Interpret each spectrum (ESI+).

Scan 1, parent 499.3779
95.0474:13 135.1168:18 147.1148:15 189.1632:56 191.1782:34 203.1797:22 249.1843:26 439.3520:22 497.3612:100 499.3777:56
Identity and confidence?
Composition C32H51O4+; not identified further. Eluted at 7.6 min.

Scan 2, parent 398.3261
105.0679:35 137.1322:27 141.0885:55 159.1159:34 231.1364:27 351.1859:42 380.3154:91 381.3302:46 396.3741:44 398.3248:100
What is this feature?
Best ion formula, uncertain: C23H44NO4+. Some main peaks are unassigned, so the spectrum may be mixed. Eluted at 7.7 min.

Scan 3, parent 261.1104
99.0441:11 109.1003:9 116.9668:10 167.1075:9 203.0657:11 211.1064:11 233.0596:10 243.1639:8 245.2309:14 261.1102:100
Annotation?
Small ions: 109.1003 C8H13+, 99.0441 C5H7O2+. Formula: undetermined. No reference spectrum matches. Eluted at 7.6 min.

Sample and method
Species: Homo sapiens
Mass spectrometer: maXis
Preparation in this study: Swab samples analyzed by LC-MS on a C18 column in positive mode, maXis instrument.
Study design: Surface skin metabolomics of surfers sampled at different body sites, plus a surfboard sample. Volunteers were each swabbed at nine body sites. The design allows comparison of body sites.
Material: skin swab, ear
Method: C18 column, positive mode, maXis
Study: Surferbiome London
Keywords: surferbiome, american gut
